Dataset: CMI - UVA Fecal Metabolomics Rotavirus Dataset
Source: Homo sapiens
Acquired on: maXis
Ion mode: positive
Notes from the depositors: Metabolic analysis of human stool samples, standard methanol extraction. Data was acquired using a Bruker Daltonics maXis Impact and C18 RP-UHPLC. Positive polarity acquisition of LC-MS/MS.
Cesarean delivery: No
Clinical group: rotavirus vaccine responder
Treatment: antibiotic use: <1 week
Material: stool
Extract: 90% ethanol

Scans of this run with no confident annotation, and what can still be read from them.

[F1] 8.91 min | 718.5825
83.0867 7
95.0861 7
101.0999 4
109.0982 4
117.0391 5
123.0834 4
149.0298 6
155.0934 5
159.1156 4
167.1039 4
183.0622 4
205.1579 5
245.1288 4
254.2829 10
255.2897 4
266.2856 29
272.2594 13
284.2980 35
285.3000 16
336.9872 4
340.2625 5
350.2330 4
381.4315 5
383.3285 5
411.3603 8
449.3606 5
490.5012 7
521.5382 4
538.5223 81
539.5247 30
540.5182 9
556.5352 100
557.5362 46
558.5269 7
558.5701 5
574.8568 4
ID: A weak lead: HexCer 34:0;O3, C40H79NO9, [M+H]+.
Peak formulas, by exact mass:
83.0867 = C6H11+
95.0861 = C7H11+
266.2856 = C18H36N+
272.2594 = C16H34NO2+
284.2980 = C18H38NO+
490.5012 = C33H64NO+
538.5223 = C34H68NO3+
540.5182 = C37H66NO+
556.5352 = C34H70NO4+
558.5269 = C37H68NO2+

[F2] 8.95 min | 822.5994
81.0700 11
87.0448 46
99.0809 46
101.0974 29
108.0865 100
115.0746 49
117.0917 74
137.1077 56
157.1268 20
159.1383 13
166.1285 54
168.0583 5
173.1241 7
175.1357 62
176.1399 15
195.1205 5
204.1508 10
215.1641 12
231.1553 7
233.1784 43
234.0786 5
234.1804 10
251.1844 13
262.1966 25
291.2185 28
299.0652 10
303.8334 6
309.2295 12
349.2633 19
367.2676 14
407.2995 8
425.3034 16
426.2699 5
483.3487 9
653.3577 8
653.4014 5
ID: By mass alone: 137.1077 C8H13N2+, 101.0974 C6H13O+, 87.0448 C4H7O2+, 81.0700 C6H9+. No formula scored well. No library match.

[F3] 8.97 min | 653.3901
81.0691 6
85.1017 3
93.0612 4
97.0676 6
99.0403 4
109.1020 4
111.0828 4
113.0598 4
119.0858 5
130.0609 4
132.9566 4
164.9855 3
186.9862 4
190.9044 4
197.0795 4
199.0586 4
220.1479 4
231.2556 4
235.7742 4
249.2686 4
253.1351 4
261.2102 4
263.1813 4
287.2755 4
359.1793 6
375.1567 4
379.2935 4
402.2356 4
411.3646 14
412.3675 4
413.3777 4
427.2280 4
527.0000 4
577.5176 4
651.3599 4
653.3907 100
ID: By mass alone: 119.0858 C9H11+, 109.1020 C8H13+, 85.1017 C6H13+. No formula scored well. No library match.

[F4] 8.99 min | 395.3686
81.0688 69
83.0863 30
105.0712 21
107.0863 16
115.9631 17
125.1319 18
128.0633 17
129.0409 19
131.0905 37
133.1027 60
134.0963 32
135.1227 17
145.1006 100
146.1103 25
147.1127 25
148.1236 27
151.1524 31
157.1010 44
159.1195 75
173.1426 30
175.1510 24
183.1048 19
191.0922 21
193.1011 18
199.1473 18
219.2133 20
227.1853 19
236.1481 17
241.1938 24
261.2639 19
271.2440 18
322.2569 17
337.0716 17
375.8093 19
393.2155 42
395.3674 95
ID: Tentative composition C29H47+. This scan alone may not settle the call. Some main peaks are unassigned, so the spectrum may be mixed.

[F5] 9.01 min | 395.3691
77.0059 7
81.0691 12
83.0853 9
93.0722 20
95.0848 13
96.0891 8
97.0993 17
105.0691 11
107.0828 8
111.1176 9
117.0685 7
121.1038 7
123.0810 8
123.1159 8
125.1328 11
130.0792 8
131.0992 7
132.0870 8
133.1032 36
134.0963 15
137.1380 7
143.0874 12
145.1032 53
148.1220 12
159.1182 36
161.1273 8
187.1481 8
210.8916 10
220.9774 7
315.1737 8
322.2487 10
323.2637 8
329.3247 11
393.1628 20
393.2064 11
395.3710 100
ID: Tentative composition C29H47+.

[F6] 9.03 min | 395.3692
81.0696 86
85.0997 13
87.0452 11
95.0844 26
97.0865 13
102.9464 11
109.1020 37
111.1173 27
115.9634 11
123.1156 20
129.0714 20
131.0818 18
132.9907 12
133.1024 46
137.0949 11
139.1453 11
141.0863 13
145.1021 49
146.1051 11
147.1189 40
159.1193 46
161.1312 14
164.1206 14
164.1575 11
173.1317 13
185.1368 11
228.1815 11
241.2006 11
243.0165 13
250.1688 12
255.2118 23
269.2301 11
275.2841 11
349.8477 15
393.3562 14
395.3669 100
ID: Tentative composition C29H47+.

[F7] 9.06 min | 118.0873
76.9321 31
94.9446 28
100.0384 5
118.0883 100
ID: Tentative composition C5H12NO2+. This scan alone may not settle the call.

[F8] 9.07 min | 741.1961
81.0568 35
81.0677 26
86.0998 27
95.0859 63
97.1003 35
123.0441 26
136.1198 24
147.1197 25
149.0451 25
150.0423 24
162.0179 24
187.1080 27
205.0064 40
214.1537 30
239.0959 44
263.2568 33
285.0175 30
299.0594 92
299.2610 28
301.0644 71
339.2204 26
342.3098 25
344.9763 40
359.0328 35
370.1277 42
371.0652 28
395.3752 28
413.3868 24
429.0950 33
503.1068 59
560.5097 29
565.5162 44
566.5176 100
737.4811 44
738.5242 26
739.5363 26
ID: Likely siloxane background ion. This scan alone may not settle the call.

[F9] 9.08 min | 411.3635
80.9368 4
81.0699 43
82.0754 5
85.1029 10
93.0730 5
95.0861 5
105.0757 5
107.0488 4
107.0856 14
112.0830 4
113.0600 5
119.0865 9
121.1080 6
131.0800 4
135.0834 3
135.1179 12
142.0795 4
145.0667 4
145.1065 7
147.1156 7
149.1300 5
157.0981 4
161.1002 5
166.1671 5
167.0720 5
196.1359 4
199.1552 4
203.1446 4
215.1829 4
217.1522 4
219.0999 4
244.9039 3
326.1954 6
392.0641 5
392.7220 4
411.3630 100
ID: Tentative composition C29H47O+. Likely class: Steroids and steroid derivatives.
Peak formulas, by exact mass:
81.0699 = C6H9+
95.0861 = C7H11+
107.0488 = C7H7O+
107.0856 = C8H11+
119.0865 = C9H11+
135.1179 = C10H15+
203.1446 = C14H19O+
411.3630 = C29H47O+ precursor

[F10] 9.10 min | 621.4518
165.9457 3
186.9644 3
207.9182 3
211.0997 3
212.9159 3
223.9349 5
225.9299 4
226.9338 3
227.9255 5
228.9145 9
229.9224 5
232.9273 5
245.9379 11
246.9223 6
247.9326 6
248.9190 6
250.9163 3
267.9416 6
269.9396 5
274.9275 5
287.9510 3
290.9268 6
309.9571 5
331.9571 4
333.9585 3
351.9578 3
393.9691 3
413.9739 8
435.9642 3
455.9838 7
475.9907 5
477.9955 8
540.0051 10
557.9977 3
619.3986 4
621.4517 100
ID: Tentative composition C38H62NaO5+. Another ion of the same compound would help confirm this.

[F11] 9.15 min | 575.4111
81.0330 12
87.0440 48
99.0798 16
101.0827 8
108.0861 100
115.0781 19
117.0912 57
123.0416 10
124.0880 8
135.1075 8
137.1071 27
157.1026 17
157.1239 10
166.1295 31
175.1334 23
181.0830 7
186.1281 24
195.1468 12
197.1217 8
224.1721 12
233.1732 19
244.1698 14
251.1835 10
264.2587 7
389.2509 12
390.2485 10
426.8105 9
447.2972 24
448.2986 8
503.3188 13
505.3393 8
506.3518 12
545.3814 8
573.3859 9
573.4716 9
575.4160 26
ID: By mass alone: 157.1239 C9H17O2+, 157.1026 C12H13+, 101.0827 C3H9N4+, 87.0440 C4H7O2+. No formula scored well. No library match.

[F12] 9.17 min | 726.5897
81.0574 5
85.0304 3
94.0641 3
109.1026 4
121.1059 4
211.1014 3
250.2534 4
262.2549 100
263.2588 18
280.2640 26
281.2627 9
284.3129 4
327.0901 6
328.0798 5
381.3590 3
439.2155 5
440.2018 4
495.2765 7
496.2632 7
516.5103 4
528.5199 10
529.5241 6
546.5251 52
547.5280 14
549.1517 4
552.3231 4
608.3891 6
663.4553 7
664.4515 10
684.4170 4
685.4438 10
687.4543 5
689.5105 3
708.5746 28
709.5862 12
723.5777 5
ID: A weak lead: HexCer 36:2;O2, C42H79NO8, [M+H]+.
Peak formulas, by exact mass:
109.1026 = C8H13+
250.2534 = C17H32N+
262.2549 = C18H32N+
280.2640 = C18H34NO+
528.5199 = C36H66NO+
529.5241 = C33H69O4+
546.5251 = C36H68NO2+
709.5862 = C42H79NO7+•

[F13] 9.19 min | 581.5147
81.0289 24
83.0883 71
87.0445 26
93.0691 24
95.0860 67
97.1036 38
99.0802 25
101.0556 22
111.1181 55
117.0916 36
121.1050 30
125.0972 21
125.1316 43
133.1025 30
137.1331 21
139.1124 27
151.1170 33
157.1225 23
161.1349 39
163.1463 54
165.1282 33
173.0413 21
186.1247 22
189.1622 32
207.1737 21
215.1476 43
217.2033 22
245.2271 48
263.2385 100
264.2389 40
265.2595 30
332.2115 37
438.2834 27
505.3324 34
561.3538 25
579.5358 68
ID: Tentative composition C36H69O5+.

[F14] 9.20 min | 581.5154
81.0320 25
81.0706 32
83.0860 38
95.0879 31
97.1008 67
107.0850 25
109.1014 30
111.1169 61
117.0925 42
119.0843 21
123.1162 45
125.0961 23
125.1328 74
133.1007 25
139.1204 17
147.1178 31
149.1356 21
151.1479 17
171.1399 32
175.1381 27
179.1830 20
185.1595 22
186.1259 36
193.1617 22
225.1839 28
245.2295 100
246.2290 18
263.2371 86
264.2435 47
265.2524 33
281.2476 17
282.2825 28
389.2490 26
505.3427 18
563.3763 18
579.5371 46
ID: Tentative composition C36H69O5+. This scan alone may not settle the call.

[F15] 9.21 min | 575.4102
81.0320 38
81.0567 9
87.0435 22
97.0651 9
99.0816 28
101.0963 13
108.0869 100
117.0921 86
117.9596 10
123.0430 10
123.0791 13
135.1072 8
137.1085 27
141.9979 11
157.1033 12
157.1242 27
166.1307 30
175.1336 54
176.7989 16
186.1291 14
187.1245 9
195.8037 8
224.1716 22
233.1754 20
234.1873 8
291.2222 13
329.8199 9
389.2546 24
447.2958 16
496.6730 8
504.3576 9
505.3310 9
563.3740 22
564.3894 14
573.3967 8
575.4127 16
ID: By mass alone: 137.1085 C8H13N2+, 117.0921 C6H13O2+, 99.0816 C6H11O+. No formula scored well. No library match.
